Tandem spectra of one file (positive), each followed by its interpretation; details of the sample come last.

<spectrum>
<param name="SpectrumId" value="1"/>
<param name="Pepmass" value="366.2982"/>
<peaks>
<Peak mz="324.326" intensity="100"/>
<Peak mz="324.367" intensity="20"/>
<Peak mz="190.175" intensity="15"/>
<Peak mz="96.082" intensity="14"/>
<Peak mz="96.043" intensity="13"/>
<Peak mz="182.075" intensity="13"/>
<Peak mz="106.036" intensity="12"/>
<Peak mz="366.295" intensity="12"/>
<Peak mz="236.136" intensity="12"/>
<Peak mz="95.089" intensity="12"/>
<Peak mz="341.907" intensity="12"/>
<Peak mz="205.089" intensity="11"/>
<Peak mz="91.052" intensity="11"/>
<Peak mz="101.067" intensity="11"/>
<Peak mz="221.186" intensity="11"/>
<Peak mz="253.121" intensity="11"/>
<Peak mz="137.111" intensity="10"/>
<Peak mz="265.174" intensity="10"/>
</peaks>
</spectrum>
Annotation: The ion is C20H41NNaO3+. Another ion of the same compound would help confirm this. Some main peaks are unassigned, so the spectrum may be mixed. tR 7.8 min.

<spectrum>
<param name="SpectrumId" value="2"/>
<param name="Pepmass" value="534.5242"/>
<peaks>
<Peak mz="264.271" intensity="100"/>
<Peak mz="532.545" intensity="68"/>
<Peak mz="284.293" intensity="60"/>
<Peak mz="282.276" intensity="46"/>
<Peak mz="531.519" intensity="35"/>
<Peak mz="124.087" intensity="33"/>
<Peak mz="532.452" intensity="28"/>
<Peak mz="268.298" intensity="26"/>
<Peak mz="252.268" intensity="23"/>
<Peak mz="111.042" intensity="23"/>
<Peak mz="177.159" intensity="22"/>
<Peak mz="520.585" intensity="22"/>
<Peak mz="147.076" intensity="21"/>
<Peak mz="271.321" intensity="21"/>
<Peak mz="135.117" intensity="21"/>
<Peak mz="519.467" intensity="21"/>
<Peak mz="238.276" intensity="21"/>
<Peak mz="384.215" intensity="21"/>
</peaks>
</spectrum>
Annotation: Ion formula probably C35H68NO2+. Some main peaks are unassigned, so the spectrum may be mixed. tR 10.6 min.

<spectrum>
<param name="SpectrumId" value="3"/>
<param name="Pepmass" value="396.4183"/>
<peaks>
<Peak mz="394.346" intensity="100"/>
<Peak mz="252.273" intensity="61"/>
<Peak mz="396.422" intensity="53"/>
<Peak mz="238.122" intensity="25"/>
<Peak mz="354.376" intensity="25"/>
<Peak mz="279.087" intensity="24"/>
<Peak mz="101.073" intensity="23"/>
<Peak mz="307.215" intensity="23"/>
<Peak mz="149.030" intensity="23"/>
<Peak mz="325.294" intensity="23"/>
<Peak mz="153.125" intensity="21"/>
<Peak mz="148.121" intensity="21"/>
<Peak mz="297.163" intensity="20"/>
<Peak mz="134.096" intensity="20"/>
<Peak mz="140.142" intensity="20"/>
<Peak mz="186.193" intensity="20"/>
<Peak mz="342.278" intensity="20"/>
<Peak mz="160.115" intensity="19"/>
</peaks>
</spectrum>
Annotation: Ion formula probably C26H54NO+. This scan alone may not settle the call. Some main peaks are unassigned, so the spectrum may be mixed. tR 11.1 min.

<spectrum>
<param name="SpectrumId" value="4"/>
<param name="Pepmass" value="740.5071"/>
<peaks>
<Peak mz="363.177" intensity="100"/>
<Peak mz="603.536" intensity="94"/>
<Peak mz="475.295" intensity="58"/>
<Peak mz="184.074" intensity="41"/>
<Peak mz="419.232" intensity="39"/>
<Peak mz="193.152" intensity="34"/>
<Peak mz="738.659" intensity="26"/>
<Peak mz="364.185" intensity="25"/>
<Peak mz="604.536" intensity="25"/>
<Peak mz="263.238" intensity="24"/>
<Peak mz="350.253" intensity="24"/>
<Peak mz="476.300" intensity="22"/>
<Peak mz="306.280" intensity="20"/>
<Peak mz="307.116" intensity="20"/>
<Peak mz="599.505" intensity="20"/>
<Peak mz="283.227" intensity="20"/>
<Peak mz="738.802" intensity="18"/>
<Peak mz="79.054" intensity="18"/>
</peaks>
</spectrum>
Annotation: Small ions: 79.054 C6H7+. tR 11.6 min.

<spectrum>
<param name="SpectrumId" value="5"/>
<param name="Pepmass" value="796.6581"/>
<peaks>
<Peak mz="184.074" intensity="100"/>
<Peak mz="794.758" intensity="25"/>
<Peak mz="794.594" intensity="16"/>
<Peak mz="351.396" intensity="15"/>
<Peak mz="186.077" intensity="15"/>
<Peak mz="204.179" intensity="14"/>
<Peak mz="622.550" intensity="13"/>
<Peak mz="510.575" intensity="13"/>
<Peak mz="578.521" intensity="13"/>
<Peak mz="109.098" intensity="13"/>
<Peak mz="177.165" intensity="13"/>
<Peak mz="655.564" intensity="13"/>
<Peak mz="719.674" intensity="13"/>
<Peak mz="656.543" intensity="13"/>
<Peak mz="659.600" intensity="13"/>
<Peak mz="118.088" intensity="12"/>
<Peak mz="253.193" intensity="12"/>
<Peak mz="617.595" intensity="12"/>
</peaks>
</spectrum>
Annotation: Not annotated. tR 12.2 min.

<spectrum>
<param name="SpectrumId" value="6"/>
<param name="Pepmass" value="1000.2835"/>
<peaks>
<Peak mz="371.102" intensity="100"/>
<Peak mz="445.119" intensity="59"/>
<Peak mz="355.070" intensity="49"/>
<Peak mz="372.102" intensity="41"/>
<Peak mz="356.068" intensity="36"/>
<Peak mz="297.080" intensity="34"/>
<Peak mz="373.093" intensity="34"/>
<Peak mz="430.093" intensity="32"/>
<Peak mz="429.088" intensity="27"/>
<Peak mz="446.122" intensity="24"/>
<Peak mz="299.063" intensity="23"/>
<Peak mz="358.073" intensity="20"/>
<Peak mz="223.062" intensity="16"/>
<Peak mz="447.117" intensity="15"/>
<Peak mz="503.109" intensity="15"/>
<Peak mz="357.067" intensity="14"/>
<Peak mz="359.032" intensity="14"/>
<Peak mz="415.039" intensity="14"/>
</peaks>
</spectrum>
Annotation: Likely siloxane background ion. Confidence 0.95. tR 12.5 min.

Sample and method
Source given for the study: Pseudomonas aeruginosa group
Acquired on: maXis
Sample metadata: health: cystic fibrosis; setting: pH 6; material: sputum culture in artificial CF medium
Project: WinCF pH Experiments
Repository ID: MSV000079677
